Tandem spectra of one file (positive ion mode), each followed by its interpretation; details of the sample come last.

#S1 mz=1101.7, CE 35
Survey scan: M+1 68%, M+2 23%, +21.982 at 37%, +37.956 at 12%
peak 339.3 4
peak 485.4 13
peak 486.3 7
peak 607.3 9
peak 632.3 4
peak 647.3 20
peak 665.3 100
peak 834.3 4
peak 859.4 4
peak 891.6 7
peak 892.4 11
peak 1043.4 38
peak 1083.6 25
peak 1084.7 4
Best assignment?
Tentatively Aureobasidin A, CCC(C)C1NC(=O)C2CCCN2C(=O)C(Cc2ccccc2)N(C)C(=O)C(Cc2ccccc2)NC(=O)C(C(C)C)N(C)C(=O)C(C(C)CC)OC(=O)C(C(C)(C)O)N(C)C(=O)C(CC(C)C)NC(=O)C(C(C)C)N(C)C1=O or a related isomer (C60H92N8O11, [M+H]+). This scan alone may not settle the call. tR 189 s.
Structure candidates for C60H92N8O11 [M+H]+, most likely first: Aureobasidin A, CCC(C)C1NC(=O)C2CCCN2C(=O)C(Cc2ccccc2)N(C)C(=O)C(Cc2ccccc2)NC(=O)C(C(C)C)N(C)C(=O)C(C(C)CC)OC(=O)C(C(C)(C)O)N(C)C(=O)C(CC(C)C)NC(=O)C(C(C)C)N(C)C1=O: 0.58; CCC(C)C1OC(=O)C(C(C)(C)O)N(C)C(=O)C(CC(C)C)NC(=O)C(C(C)C)N(C)C(=O)C(CC(C)C)NC(=O)C2CCCN2C(=O)C(Cc2ccccc2)N(C)C(=O)C(Cc2ccccc2)NC(=O)C(C(C)C)N(C)C1=O: 0.03; other: 0.39

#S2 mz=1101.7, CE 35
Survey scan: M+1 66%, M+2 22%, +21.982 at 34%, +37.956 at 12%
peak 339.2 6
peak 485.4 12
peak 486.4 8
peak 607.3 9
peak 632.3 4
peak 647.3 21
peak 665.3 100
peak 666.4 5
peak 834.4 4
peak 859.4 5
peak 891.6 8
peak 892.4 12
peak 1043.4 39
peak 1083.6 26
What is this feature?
Tentatively Aureobasidin A, CCC(C)C1NC(=O)C2CCCN2C(=O)C(Cc2ccccc2)N(C)C(=O)C(Cc2ccccc2)NC(=O)C(C(C)C)N(C)C(=O)C(C(C)CC)OC(=O)C(C(C)(C)O)N(C)C(=O)C(CC(C)C)NC(=O)C(C(C)C)N(C)C1=O or a related isomer (C60H92N8O11, [M+H]+). This scan alone may not settle the call. tR 190 s.
Structure candidates for C60H92N8O11 [M+H]+, most likely first: Aureobasidin A, CCC(C)C1NC(=O)C2CCCN2C(=O)C(Cc2ccccc2)N(C)C(=O)C(Cc2ccccc2)NC(=O)C(C(C)C)N(C)C(=O)C(C(C)CC)OC(=O)C(C(C)(C)O)N(C)C(=O)C(CC(C)C)NC(=O)C(C(C)C)N(C)C1=O: 0.58; CCC(C)C1OC(=O)C(C(C)(C)O)N(C)C(=O)C(CC(C)C)NC(=O)C(C(C)C)N(C)C(=O)C(CC(C)C)NC(=O)C2CCCN2C(=O)C(Cc2ccccc2)N(C)C(=O)C(Cc2ccccc2)NC(=O)C(C(C)C)N(C)C1=O: 0.03; other: 0.39

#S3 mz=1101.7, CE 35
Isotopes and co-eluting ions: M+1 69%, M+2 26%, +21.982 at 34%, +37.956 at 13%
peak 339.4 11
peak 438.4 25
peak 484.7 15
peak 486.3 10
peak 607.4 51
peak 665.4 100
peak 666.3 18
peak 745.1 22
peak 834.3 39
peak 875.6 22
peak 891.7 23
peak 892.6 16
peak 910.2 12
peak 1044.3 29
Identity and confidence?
Tentatively Aureobasidin A, CCC(C)C1NC(=O)C2CCCN2C(=O)C(Cc2ccccc2)N(C)C(=O)C(Cc2ccccc2)NC(=O)C(C(C)C)N(C)C(=O)C(C(C)CC)OC(=O)C(C(C)(C)O)N(C)C(=O)C(CC(C)C)NC(=O)C(C(C)C)N(C)C1=O or a related isomer (C60H92N8O11, [M+H]+). This scan alone may not settle the call. tR 191 s.
Structure candidates for C60H92N8O11 [M+H]+, most likely first: Aureobasidin A, CCC(C)C1NC(=O)C2CCCN2C(=O)C(Cc2ccccc2)N(C)C(=O)C(Cc2ccccc2)NC(=O)C(C(C)C)N(C)C(=O)C(C(C)CC)OC(=O)C(C(C)(C)O)N(C)C(=O)C(CC(C)C)NC(=O)C(C(C)C)N(C)C1=O: 0.58; CCC(C)C1OC(=O)C(C(C)(C)O)N(C)C(=O)C(CC(C)C)NC(=O)C(C(C)C)N(C)C(=O)C(CC(C)C)NC(=O)C2CCCN2C(=O)C(Cc2ccccc2)N(C)C(=O)C(Cc2ccccc2)NC(=O)C(C(C)C)N(C)C1=O: 0.03; other: 0.39

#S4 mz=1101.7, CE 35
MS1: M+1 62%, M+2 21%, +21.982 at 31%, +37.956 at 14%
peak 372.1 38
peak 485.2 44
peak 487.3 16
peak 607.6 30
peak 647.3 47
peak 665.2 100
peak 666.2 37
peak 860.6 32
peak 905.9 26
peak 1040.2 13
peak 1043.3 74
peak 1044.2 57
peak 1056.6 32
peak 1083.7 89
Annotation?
Tentatively Aureobasidin A, CCC(C)C1NC(=O)C2CCCN2C(=O)C(Cc2ccccc2)N(C)C(=O)C(Cc2ccccc2)NC(=O)C(C(C)C)N(C)C(=O)C(C(C)CC)OC(=O)C(C(C)(C)O)N(C)C(=O)C(CC(C)C)NC(=O)C(C(C)C)N(C)C1=O or a related isomer (C60H92N8O11, [M+H]+). This scan alone may not settle the call. tR 192 s.
Structure candidates for C60H92N8O11 [M+H]+, most likely first: Aureobasidin A, CCC(C)C1NC(=O)C2CCCN2C(=O)C(Cc2ccccc2)N(C)C(=O)C(Cc2ccccc2)NC(=O)C(C(C)C)N(C)C(=O)C(C(C)CC)OC(=O)C(C(C)(C)O)N(C)C(=O)C(CC(C)C)NC(=O)C(C(C)C)N(C)C1=O: 0.58; CCC(C)C1OC(=O)C(C(C)(C)O)N(C)C(=O)C(CC(C)C)NC(=O)C(C(C)C)N(C)C(=O)C(CC(C)C)NC(=O)C2CCCN2C(=O)C(Cc2ccccc2)N(C)C(=O)C(Cc2ccccc2)NC(=O)C(C(C)C)N(C)C1=O: 0.03; other: 0.39

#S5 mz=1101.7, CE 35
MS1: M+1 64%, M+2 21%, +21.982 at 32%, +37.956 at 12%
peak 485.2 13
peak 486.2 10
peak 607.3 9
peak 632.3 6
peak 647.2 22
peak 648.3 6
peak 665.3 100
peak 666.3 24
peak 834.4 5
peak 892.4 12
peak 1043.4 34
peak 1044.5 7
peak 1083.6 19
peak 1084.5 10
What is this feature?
Tentatively Aureobasidin A, CCC(C)C1NC(=O)C2CCCN2C(=O)C(Cc2ccccc2)N(C)C(=O)C(Cc2ccccc2)NC(=O)C(C(C)C)N(C)C(=O)C(C(C)CC)OC(=O)C(C(C)(C)O)N(C)C(=O)C(CC(C)C)NC(=O)C(C(C)C)N(C)C1=O or a related isomer (C60H92N8O11, [M+H]+). This scan alone may not settle the call. tR 193 s.
Structure candidates for C60H92N8O11 [M+H]+, most likely first: Aureobasidin A, CCC(C)C1NC(=O)C2CCCN2C(=O)C(Cc2ccccc2)N(C)C(=O)C(Cc2ccccc2)NC(=O)C(C(C)C)N(C)C(=O)C(C(C)CC)OC(=O)C(C(C)(C)O)N(C)C(=O)C(CC(C)C)NC(=O)C(C(C)C)N(C)C1=O: 0.52; CCC(C)C1OC(=O)C(C(C)(C)O)N(C)C(=O)C(CC(C)C)NC(=O)C(C(C)C)N(C)C(=O)C(CC(C)C)NC(=O)C2CCCN2C(=O)C(Cc2ccccc2)N(C)C(=O)C(Cc2ccccc2)NC(=O)C(C(C)C)N(C)C1=O: 0.03; other: 0.45

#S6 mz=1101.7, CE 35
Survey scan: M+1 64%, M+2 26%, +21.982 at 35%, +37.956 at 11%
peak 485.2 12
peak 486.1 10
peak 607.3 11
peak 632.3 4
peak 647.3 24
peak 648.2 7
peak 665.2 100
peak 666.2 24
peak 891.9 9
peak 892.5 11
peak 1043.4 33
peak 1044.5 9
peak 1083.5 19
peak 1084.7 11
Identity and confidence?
Tentatively Aureobasidin A, CCC(C)C1NC(=O)C2CCCN2C(=O)C(Cc2ccccc2)N(C)C(=O)C(Cc2ccccc2)NC(=O)C(C(C)C)N(C)C(=O)C(C(C)CC)OC(=O)C(C(C)(C)O)N(C)C(=O)C(CC(C)C)NC(=O)C(C(C)C)N(C)C1=O or a related isomer (C60H92N8O11, [M+H]+). This scan alone may not settle the call. tR 194 s.
Structure candidates for C60H92N8O11 [M+H]+, most likely first: Aureobasidin A, CCC(C)C1NC(=O)C2CCCN2C(=O)C(Cc2ccccc2)N(C)C(=O)C(Cc2ccccc2)NC(=O)C(C(C)C)N(C)C(=O)C(C(C)CC)OC(=O)C(C(C)(C)O)N(C)C(=O)C(CC(C)C)NC(=O)C(C(C)C)N(C)C1=O: 0.58; CCC(C)C1OC(=O)C(C(C)(C)O)N(C)C(=O)C(CC(C)C)NC(=O)C(C(C)C)N(C)C(=O)C(CC(C)C)NC(=O)C2CCCN2C(=O)C(Cc2ccccc2)N(C)C(=O)C(Cc2ccccc2)NC(=O)C(C(C)C)N(C)C1=O: 0.03; other: 0.39

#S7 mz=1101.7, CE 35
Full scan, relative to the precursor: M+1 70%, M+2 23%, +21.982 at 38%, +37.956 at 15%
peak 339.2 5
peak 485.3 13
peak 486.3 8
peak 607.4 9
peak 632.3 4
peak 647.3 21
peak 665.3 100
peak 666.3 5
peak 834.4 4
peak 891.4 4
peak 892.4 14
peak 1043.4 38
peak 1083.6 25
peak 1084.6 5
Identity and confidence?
Tentatively Aureobasidin A, CCC(C)C1NC(=O)C2CCCN2C(=O)C(Cc2ccccc2)N(C)C(=O)C(Cc2ccccc2)NC(=O)C(C(C)C)N(C)C(=O)C(C(C)CC)OC(=O)C(C(C)(C)O)N(C)C(=O)C(CC(C)C)NC(=O)C(C(C)C)N(C)C1=O or a related isomer (C60H92N8O11, [M+H]+). This scan alone may not settle the call. tR 195 s.
Structure candidates for C60H92N8O11 [M+H]+, most likely first: Aureobasidin A, CCC(C)C1NC(=O)C2CCCN2C(=O)C(Cc2ccccc2)N(C)C(=O)C(Cc2ccccc2)NC(=O)C(C(C)C)N(C)C(=O)C(C(C)CC)OC(=O)C(C(C)(C)O)N(C)C(=O)C(CC(C)C)NC(=O)C(C(C)C)N(C)C1=O: 0.58; CCC(C)C1OC(=O)C(C(C)(C)O)N(C)C(=O)C(CC(C)C)NC(=O)C(C(C)C)N(C)C(=O)C(CC(C)C)NC(=O)C2CCCN2C(=O)C(Cc2ccccc2)N(C)C(=O)C(Cc2ccccc2)NC(=O)C(C(C)C)N(C)C1=O: 0.03; other: 0.39

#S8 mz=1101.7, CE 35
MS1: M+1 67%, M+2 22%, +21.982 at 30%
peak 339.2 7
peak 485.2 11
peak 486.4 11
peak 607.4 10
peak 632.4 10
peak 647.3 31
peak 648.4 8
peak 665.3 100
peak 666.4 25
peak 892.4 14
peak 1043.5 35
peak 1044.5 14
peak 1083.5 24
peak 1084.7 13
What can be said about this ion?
Tentatively Aureobasidin A, CCC(C)C1NC(=O)C2CCCN2C(=O)C(Cc2ccccc2)N(C)C(=O)C(Cc2ccccc2)NC(=O)C(C(C)C)N(C)C(=O)C(C(C)CC)OC(=O)C(C(C)(C)O)N(C)C(=O)C(CC(C)C)NC(=O)C(C(C)C)N(C)C1=O or a related isomer (C60H92N8O11, [M+H]+). This scan alone may not settle the call. tR 196 s.
Structure candidates for C60H92N8O11 [M+H]+, most likely first: Aureobasidin A, CCC(C)C1NC(=O)C2CCCN2C(=O)C(Cc2ccccc2)N(C)C(=O)C(Cc2ccccc2)NC(=O)C(C(C)C)N(C)C(=O)C(C(C)CC)OC(=O)C(C(C)(C)O)N(C)C(=O)C(CC(C)C)NC(=O)C(C(C)C)N(C)C1=O: 0.52; CCC(C)C1OC(=O)C(C(C)(C)O)N(C)C(=O)C(CC(C)C)NC(=O)C(C(C)C)N(C)C(=O)C(CC(C)C)NC(=O)C2CCCN2C(=O)C(Cc2ccccc2)N(C)C(=O)C(Cc2ccccc2)NC(=O)C(C(C)C)N(C)C1=O: 0.03; other: 0.45

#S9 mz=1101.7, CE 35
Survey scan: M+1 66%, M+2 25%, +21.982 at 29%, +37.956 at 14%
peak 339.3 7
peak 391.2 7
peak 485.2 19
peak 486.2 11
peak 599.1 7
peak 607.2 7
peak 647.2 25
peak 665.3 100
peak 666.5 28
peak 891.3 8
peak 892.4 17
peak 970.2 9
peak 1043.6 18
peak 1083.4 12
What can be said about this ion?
Tentatively Aureobasidin A, CCC(C)C1NC(=O)C2CCCN2C(=O)C(Cc2ccccc2)N(C)C(=O)C(Cc2ccccc2)NC(=O)C(C(C)C)N(C)C(=O)C(C(C)CC)OC(=O)C(C(C)(C)O)N(C)C(=O)C(CC(C)C)NC(=O)C(C(C)C)N(C)C1=O or a related isomer (C60H92N8O11, [M+H]+). This scan alone may not settle the call. tR 198 s.
Structure candidates for C60H92N8O11 [M+H]+, most likely first: Aureobasidin A, CCC(C)C1NC(=O)C2CCCN2C(=O)C(Cc2ccccc2)N(C)C(=O)C(Cc2ccccc2)NC(=O)C(C(C)C)N(C)C(=O)C(C(C)CC)OC(=O)C(C(C)(C)O)N(C)C(=O)C(CC(C)C)NC(=O)C(C(C)C)N(C)C1=O: 0.58; CCC(C)C1OC(=O)C(C(C)(C)O)N(C)C(=O)C(CC(C)C)NC(=O)C(C(C)C)N(C)C(=O)C(CC(C)C)NC(=O)C2CCCN2C(=O)C(Cc2ccccc2)N(C)C(=O)C(Cc2ccccc2)NC(=O)C(C(C)C)N(C)C1=O: 0.03; other: 0.39

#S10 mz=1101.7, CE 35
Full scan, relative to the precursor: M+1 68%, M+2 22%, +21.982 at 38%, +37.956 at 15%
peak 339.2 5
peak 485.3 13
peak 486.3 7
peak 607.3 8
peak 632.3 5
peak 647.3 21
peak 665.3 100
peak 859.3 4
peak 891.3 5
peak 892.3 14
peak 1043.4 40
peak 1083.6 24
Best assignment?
Tentatively Aureobasidin A, CCC(C)C1NC(=O)C2CCCN2C(=O)C(Cc2ccccc2)N(C)C(=O)C(Cc2ccccc2)NC(=O)C(C(C)C)N(C)C(=O)C(C(C)CC)OC(=O)C(C(C)(C)O)N(C)C(=O)C(CC(C)C)NC(=O)C(C(C)C)N(C)C1=O or a related isomer (C60H92N8O11, [M+H]+). tR 199 s.
Structure candidates for C60H92N8O11 [M+H]+, most likely first: Aureobasidin A, CCC(C)C1NC(=O)C2CCCN2C(=O)C(Cc2ccccc2)N(C)C(=O)C(Cc2ccccc2)NC(=O)C(C(C)C)N(C)C(=O)C(C(C)CC)OC(=O)C(C(C)(C)O)N(C)C(=O)C(CC(C)C)NC(=O)C(C(C)C)N(C)C1=O: 0.56; other: 0.44

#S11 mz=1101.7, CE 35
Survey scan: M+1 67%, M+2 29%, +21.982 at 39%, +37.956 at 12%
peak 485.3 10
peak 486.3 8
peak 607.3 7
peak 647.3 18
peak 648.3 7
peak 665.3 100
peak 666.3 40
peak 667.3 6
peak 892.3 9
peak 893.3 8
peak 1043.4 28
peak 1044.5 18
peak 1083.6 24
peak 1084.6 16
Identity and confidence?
Tentatively Aureobasidin A, CCC(C)C1NC(=O)C2CCCN2C(=O)C(Cc2ccccc2)N(C)C(=O)C(Cc2ccccc2)NC(=O)C(C(C)C)N(C)C(=O)C(C(C)CC)OC(=O)C(C(C)(C)O)N(C)C(=O)C(CC(C)C)NC(=O)C(C(C)C)N(C)C1=O or a related isomer (C60H92N8O11, [M+H]+). This scan alone may not settle the call. tR 200 s.
Structure candidates for C60H92N8O11 [M+H]+, most likely first: Aureobasidin A, CCC(C)C1NC(=O)C2CCCN2C(=O)C(Cc2ccccc2)N(C)C(=O)C(Cc2ccccc2)NC(=O)C(C(C)C)N(C)C(=O)C(C(C)CC)OC(=O)C(C(C)(C)O)N(C)C(=O)C(CC(C)C)NC(=O)C(C(C)C)N(C)C1=O: 0.52; CCC(C)C1OC(=O)C(C(C)(C)O)N(C)C(=O)C(CC(C)C)NC(=O)C(C(C)C)N(C)C(=O)C(CC(C)C)NC(=O)C2CCCN2C(=O)C(Cc2ccccc2)N(C)C(=O)C(Cc2ccccc2)NC(=O)C(C(C)C)N(C)C1=O: 0.03; other: 0.45

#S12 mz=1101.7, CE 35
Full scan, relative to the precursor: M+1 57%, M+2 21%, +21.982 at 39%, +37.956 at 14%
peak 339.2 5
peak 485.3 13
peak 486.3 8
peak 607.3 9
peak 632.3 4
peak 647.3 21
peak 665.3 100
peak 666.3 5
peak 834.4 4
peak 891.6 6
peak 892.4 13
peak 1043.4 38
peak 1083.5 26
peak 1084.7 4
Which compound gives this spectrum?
Tentatively Aureobasidin A, CCC(C)C1NC(=O)C2CCCN2C(=O)C(Cc2ccccc2)N(C)C(=O)C(Cc2ccccc2)NC(=O)C(C(C)C)N(C)C(=O)C(C(C)CC)OC(=O)C(C(C)(C)O)N(C)C(=O)C(CC(C)C)NC(=O)C(C(C)C)N(C)C1=O or a related isomer (C60H92N8O11, [M+H]+). tR 201 s.
Structure candidates for C60H92N8O11 [M+H]+, most likely first: Aureobasidin A, CCC(C)C1NC(=O)C2CCCN2C(=O)C(Cc2ccccc2)N(C)C(=O)C(Cc2ccccc2)NC(=O)C(C(C)C)N(C)C(=O)C(C(C)CC)OC(=O)C(C(C)(C)O)N(C)C(=O)C(CC(C)C)NC(=O)C(C(C)C)N(C)C1=O: 0.56; other: 0.44

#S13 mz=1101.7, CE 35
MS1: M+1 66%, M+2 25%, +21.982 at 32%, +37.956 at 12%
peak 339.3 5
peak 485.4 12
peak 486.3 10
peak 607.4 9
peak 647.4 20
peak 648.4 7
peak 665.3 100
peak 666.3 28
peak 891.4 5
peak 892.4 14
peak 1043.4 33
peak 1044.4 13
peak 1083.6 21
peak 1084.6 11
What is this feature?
Tentatively Aureobasidin A, CCC(C)C1NC(=O)C2CCCN2C(=O)C(Cc2ccccc2)N(C)C(=O)C(Cc2ccccc2)NC(=O)C(C(C)C)N(C)C(=O)C(C(C)CC)OC(=O)C(C(C)(C)O)N(C)C(=O)C(CC(C)C)NC(=O)C(C(C)C)N(C)C1=O or a related isomer (C60H92N8O11, [M+H]+). This scan alone may not settle the call. tR 202 s.
Structure candidates for C60H92N8O11 [M+H]+, most likely first: Aureobasidin A, CCC(C)C1NC(=O)C2CCCN2C(=O)C(Cc2ccccc2)N(C)C(=O)C(Cc2ccccc2)NC(=O)C(C(C)C)N(C)C(=O)C(C(C)CC)OC(=O)C(C(C)(C)O)N(C)C(=O)C(CC(C)C)NC(=O)C(C(C)C)N(C)C1=O: 0.52; CCC(C)C1OC(=O)C(C(C)(C)O)N(C)C(=O)C(CC(C)C)NC(=O)C(C(C)C)N(C)C(=O)C(CC(C)C)NC(=O)C2CCCN2C(=O)C(Cc2ccccc2)N(C)C(=O)C(Cc2ccccc2)NC(=O)C(C(C)C)N(C)C1=O: 0.03; other: 0.45

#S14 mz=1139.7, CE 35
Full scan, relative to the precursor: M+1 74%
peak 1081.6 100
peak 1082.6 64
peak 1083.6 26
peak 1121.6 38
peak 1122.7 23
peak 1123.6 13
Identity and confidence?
Tentatively Aureobasidin A, CCC(C)C1NC(=O)C2CCCN2C(=O)C(Cc2ccccc2)N(C)C(=O)C(Cc2ccccc2)NC(=O)C(C(C)C)N(C)C(=O)C(C(C)CC)OC(=O)C(C(C)(C)O)N(C)C(=O)C(CC(C)C)NC(=O)C(C(C)C)N(C)C1=O or a related isomer (C60H92N8O11, [M+K]+). Another ion of the same compound would help confirm this. tR 203 s.

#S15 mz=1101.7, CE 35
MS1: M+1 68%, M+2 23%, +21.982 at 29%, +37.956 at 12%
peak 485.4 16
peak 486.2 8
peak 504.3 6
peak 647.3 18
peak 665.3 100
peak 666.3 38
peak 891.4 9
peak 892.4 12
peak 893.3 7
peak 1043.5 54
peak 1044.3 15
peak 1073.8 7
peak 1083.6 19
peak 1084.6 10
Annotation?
Tentatively Aureobasidin A, CCC(C)C1NC(=O)C2CCCN2C(=O)C(Cc2ccccc2)N(C)C(=O)C(Cc2ccccc2)NC(=O)C(C(C)C)N(C)C(=O)C(C(C)CC)OC(=O)C(C(C)(C)O)N(C)C(=O)C(CC(C)C)NC(=O)C(C(C)C)N(C)C1=O or a related isomer (C60H92N8O11, [M+H]+). This scan alone may not settle the call. tR 204 s.
Structure candidates for C60H92N8O11 [M+H]+, most likely first: Aureobasidin A, CCC(C)C1NC(=O)C2CCCN2C(=O)C(Cc2ccccc2)N(C)C(=O)C(Cc2ccccc2)NC(=O)C(C(C)C)N(C)C(=O)C(C(C)CC)OC(=O)C(C(C)(C)O)N(C)C(=O)C(CC(C)C)NC(=O)C(C(C)C)N(C)C1=O: 0.52; CCC(C)C1OC(=O)C(C(C)(C)O)N(C)C(=O)C(CC(C)C)NC(=O)C(C(C)C)N(C)C(=O)C(CC(C)C)NC(=O)C2CCCN2C(=O)C(Cc2ccccc2)N(C)C(=O)C(Cc2ccccc2)NC(=O)C(C(C)C)N(C)C1=O: 0.03; other: 0.45

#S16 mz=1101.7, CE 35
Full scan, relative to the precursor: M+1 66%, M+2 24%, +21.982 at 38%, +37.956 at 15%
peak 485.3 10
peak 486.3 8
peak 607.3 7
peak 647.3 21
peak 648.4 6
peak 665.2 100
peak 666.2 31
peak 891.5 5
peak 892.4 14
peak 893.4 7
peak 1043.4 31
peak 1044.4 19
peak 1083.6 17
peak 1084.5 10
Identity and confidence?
Tentatively Aureobasidin A, CCC(C)C1NC(=O)C2CCCN2C(=O)C(Cc2ccccc2)N(C)C(=O)C(Cc2ccccc2)NC(=O)C(C(C)C)N(C)C(=O)C(C(C)CC)OC(=O)C(C(C)(C)O)N(C)C(=O)C(CC(C)C)NC(=O)C(C(C)C)N(C)C1=O or a related isomer (C60H92N8O11, [M+H]+). This scan alone may not settle the call. tR 205 s.
Structure candidates for C60H92N8O11 [M+H]+, most likely first: Aureobasidin A, CCC(C)C1NC(=O)C2CCCN2C(=O)C(Cc2ccccc2)N(C)C(=O)C(Cc2ccccc2)NC(=O)C(C(C)C)N(C)C(=O)C(C(C)CC)OC(=O)C(C(C)(C)O)N(C)C(=O)C(CC(C)C)NC(=O)C(C(C)C)N(C)C1=O: 0.52; other: 0.48

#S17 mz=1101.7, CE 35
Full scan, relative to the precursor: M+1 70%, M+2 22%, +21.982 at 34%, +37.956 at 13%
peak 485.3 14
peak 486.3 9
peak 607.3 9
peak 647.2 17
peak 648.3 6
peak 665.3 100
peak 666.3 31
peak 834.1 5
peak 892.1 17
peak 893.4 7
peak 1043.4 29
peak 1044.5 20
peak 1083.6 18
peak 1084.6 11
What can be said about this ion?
Tentatively Aureobasidin A, CCC(C)C1NC(=O)C2CCCN2C(=O)C(Cc2ccccc2)N(C)C(=O)C(Cc2ccccc2)NC(=O)C(C(C)C)N(C)C(=O)C(C(C)CC)OC(=O)C(C(C)(C)O)N(C)C(=O)C(CC(C)C)NC(=O)C(C(C)C)N(C)C1=O or a related isomer (C60H92N8O11, [M+H]+). This scan alone may not settle the call. tR 205 s.
Structure candidates for C60H92N8O11 [M+H]+, most likely first: Aureobasidin A, CCC(C)C1NC(=O)C2CCCN2C(=O)C(Cc2ccccc2)N(C)C(=O)C(Cc2ccccc2)NC(=O)C(C(C)C)N(C)C(=O)C(C(C)CC)OC(=O)C(C(C)(C)O)N(C)C(=O)C(CC(C)C)NC(=O)C(C(C)C)N(C)C1=O: 0.58; CCC(C)C1OC(=O)C(C(C)(C)O)N(C)C(=O)C(CC(C)C)NC(=O)C(C(C)C)N(C)C(=O)C(CC(C)C)NC(=O)C2CCCN2C(=O)C(Cc2ccccc2)N(C)C(=O)C(Cc2ccccc2)NC(=O)C(C(C)C)N(C)C1=O: 0.03; other: 0.39

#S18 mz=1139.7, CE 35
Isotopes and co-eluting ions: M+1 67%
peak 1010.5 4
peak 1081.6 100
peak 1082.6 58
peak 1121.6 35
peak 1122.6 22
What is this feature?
Tentatively Aureobasidin A, CCC(C)C1NC(=O)C2CCCN2C(=O)C(Cc2ccccc2)N(C)C(=O)C(Cc2ccccc2)NC(=O)C(C(C)C)N(C)C(=O)C(C(C)CC)OC(=O)C(C(C)(C)O)N(C)C(=O)C(CC(C)C)NC(=O)C(C(C)C)N(C)C1=O or a related isomer (C60H92N8O11, [M+K]+). Another ion of the same compound would help confirm this. tR 207 s.

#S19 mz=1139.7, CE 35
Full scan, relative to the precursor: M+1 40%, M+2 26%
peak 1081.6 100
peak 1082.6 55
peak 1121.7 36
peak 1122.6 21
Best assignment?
Tentatively Aureobasidin A, CCC(C)C1NC(=O)C2CCCN2C(=O)C(Cc2ccccc2)N(C)C(=O)C(Cc2ccccc2)NC(=O)C(C(C)C)N(C)C(=O)C(C(C)CC)OC(=O)C(C(C)(C)O)N(C)C(=O)C(CC(C)C)NC(=O)C(C(C)C)N(C)C1=O or a related isomer (C60H92N8O11, [M+K]+). Another ion of the same compound would help confirm this. tR 208 s.

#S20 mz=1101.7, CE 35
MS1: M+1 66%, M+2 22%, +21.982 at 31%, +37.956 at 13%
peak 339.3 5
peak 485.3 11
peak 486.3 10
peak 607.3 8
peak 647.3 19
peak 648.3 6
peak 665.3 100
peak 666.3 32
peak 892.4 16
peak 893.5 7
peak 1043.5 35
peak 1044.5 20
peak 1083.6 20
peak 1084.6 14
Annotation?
Tentatively Aureobasidin A, CCC(C)C1NC(=O)C2CCCN2C(=O)C(Cc2ccccc2)N(C)C(=O)C(Cc2ccccc2)NC(=O)C(C(C)C)N(C)C(=O)C(C(C)CC)OC(=O)C(C(C)(C)O)N(C)C(=O)C(CC(C)C)NC(=O)C(C(C)C)N(C)C1=O or a related isomer (C60H92N8O11, [M+H]+). This scan alone may not settle the call. tR 209 s.
Structure candidates for C60H92N8O11 [M+H]+, most likely first: Aureobasidin A, CCC(C)C1NC(=O)C2CCCN2C(=O)C(Cc2ccccc2)N(C)C(=O)C(Cc2ccccc2)NC(=O)C(C(C)C)N(C)C(=O)C(C(C)CC)OC(=O)C(C(C)(C)O)N(C)C(=O)C(CC(C)C)NC(=O)C(C(C)C)N(C)C1=O: 0.52; other: 0.48

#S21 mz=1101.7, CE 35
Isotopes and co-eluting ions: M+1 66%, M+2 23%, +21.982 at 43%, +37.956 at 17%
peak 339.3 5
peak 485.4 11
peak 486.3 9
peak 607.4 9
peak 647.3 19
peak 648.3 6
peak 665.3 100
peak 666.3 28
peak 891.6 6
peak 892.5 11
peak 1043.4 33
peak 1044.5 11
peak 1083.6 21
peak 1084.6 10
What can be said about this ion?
Tentatively Aureobasidin A, CCC(C)C1NC(=O)C2CCCN2C(=O)C(Cc2ccccc2)N(C)C(=O)C(Cc2ccccc2)NC(=O)C(C(C)C)N(C)C(=O)C(C(C)CC)OC(=O)C(C(C)(C)O)N(C)C(=O)C(CC(C)C)NC(=O)C(C(C)C)N(C)C1=O or a related isomer (C60H92N8O11, [M+H]+). This scan alone may not settle the call. tR 210 s.
Structure candidates for C60H92N8O11 [M+H]+, most likely first: Aureobasidin A, CCC(C)C1NC(=O)C2CCCN2C(=O)C(Cc2ccccc2)N(C)C(=O)C(Cc2ccccc2)NC(=O)C(C(C)C)N(C)C(=O)C(C(C)CC)OC(=O)C(C(C)(C)O)N(C)C(=O)C(CC(C)C)NC(=O)C(C(C)C)N(C)C1=O: 0.52; other: 0.48

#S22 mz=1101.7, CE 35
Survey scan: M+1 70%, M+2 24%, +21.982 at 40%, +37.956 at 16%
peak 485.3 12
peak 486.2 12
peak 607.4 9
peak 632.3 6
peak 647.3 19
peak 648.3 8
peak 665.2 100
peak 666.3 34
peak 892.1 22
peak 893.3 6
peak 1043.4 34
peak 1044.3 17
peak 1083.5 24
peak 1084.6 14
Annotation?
Tentatively Aureobasidin A, CCC(C)C1NC(=O)C2CCCN2C(=O)C(Cc2ccccc2)N(C)C(=O)C(Cc2ccccc2)NC(=O)C(C(C)C)N(C)C(=O)C(C(C)CC)OC(=O)C(C(C)(C)O)N(C)C(=O)C(CC(C)C)NC(=O)C(C(C)C)N(C)C1=O or a related isomer (C60H92N8O11, [M+H]+). This scan alone may not settle the call. tR 212 s.
Structure candidates for C60H92N8O11 [M+H]+, most likely first: Aureobasidin A, CCC(C)C1NC(=O)C2CCCN2C(=O)C(Cc2ccccc2)N(C)C(=O)C(Cc2ccccc2)NC(=O)C(C(C)C)N(C)C(=O)C(C(C)CC)OC(=O)C(C(C)(C)O)N(C)C(=O)C(CC(C)C)NC(=O)C(C(C)C)N(C)C1=O: 0.52; other: 0.48

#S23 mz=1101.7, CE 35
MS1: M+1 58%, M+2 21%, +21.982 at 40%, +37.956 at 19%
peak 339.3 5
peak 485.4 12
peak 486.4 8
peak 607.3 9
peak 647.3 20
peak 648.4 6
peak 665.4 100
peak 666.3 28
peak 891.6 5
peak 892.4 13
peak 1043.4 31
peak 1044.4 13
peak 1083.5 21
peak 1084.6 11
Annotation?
Tentatively Aureobasidin A, CCC(C)C1NC(=O)C2CCCN2C(=O)C(Cc2ccccc2)N(C)C(=O)C(Cc2ccccc2)NC(=O)C(C(C)C)N(C)C(=O)C(C(C)CC)OC(=O)C(C(C)(C)O)N(C)C(=O)C(CC(C)C)NC(=O)C(C(C)C)N(C)C1=O or a related isomer (C60H92N8O11, [M+H]+). This scan alone may not settle the call. tR 213 s.
Structure candidates for C60H92N8O11 [M+H]+, most likely first: Aureobasidin A, CCC(C)C1NC(=O)C2CCCN2C(=O)C(Cc2ccccc2)N(C)C(=O)C(Cc2ccccc2)NC(=O)C(C(C)C)N(C)C(=O)C(C(C)CC)OC(=O)C(C(C)(C)O)N(C)C(=O)C(CC(C)C)NC(=O)C(C(C)C)N(C)C1=O: 0.52; other: 0.48

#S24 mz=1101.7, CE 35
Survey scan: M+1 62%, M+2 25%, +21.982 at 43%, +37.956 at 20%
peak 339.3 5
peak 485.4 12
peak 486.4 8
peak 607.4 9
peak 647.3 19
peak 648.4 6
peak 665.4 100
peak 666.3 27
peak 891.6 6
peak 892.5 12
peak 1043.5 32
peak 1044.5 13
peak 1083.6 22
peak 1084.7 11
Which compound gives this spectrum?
Tentatively Aureobasidin A, CCC(C)C1NC(=O)C2CCCN2C(=O)C(Cc2ccccc2)N(C)C(=O)C(Cc2ccccc2)NC(=O)C(C(C)C)N(C)C(=O)C(C(C)CC)OC(=O)C(C(C)(C)O)N(C)C(=O)C(CC(C)C)NC(=O)C(C(C)C)N(C)C1=O or a related isomer (C60H92N8O11, [M+H]+). This scan alone may not settle the call. tR 215 s.
Structure candidates for C60H92N8O11 [M+H]+, most likely first: Aureobasidin A, CCC(C)C1NC(=O)C2CCCN2C(=O)C(Cc2ccccc2)N(C)C(=O)C(Cc2ccccc2)NC(=O)C(C(C)C)N(C)C(=O)C(C(C)CC)OC(=O)C(C(C)(C)O)N(C)C(=O)C(CC(C)C)NC(=O)C(C(C)C)N(C)C1=O: 0.52; other: 0.48

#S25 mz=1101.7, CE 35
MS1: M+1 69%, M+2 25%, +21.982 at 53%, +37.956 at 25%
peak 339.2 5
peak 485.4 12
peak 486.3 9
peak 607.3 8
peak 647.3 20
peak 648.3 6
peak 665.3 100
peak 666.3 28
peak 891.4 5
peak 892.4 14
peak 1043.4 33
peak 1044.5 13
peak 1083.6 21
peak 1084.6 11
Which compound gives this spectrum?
Tentatively Aureobasidin A, CCC(C)C1NC(=O)C2CCCN2C(=O)C(Cc2ccccc2)N(C)C(=O)C(Cc2ccccc2)NC(=O)C(C(C)C)N(C)C(=O)C(C(C)CC)OC(=O)C(C(C)(C)O)N(C)C(=O)C(CC(C)C)NC(=O)C(C(C)C)N(C)C1=O or a related isomer (C60H92N8O11, [M+H]+). This scan alone may not settle the call. tR 216 s.
Structure candidates for C60H92N8O11 [M+H]+, most likely first: Aureobasidin A, CCC(C)C1NC(=O)C2CCCN2C(=O)C(Cc2ccccc2)N(C)C(=O)C(Cc2ccccc2)NC(=O)C(C(C)C)N(C)C(=O)C(C(C)CC)OC(=O)C(C(C)(C)O)N(C)C(=O)C(CC(C)C)NC(=O)C(C(C)C)N(C)C1=O: 0.52; CCC(C)C1OC(=O)C(C(C)(C)O)N(C)C(=O)C(CC(C)C)NC(=O)C(C(C)C)N(C)C(=O)C(CC(C)C)NC(=O)C2CCCN2C(=O)C(Cc2ccccc2)N(C)C(=O)C(Cc2ccccc2)NC(=O)C(C(C)C)N(C)C1=O: 0.03; other: 0.45

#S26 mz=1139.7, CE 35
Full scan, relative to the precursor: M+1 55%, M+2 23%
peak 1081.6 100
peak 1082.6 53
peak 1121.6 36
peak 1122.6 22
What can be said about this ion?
[M+K]+ of C60H92N8O11; probably Aureobasidin A, CCC(C)C1NC(=O)C2CCCN2C(=O)C(Cc2ccccc2)N(C)C(=O)C(Cc2ccccc2)NC(=O)C(C(C)C)N(C)C(=O)C(C(C)CC)OC(=O)C(C(C)(C)O)N(C)C(=O)C(CC(C)C)NC(=O)C(C(C)C)N(C)C1=O or a near isomer. Another ion of the same compound would help confirm this. tR 217 s.

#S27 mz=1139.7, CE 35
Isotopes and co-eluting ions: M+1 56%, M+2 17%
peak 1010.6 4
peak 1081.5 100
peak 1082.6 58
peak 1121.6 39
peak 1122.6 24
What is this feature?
Ion formula probably C60H92KN8O11+. Another ion of the same compound would help confirm this. tR 219 s.

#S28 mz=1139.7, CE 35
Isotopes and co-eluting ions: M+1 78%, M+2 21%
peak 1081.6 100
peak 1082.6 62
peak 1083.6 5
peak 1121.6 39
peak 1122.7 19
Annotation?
Tentatively Aureobasidin A, CCC(C)C1NC(=O)C2CCCN2C(=O)C(Cc2ccccc2)N(C)C(=O)C(Cc2ccccc2)NC(=O)C(C(C)C)N(C)C(=O)C(C(C)CC)OC(=O)C(C(C)(C)O)N(C)C(=O)C(CC(C)C)NC(=O)C(C(C)C)N(C)C1=O or a related isomer (C60H92N8O11, [M+K]+). Another ion of the same compound would help confirm this. tR 221 s.

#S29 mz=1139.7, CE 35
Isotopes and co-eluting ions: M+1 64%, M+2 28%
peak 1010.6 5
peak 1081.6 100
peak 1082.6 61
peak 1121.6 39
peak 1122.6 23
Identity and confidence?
Ion formula probably C60H92KN8O11+. Another ion of the same compound would help confirm this. tR 223 s.

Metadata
Listed for the study as a whole: Arabidopsis thaliana, blank sample
MS platform: LTQ-FT (Thermo Fisher Scientific)
This injection: organism: Arabidopsis thaliana; ecotype: Col-0; tissue: leaf; genotype: wild-type
Data set: Arabidopsis thaliana leaf metabolite analysis
Accession: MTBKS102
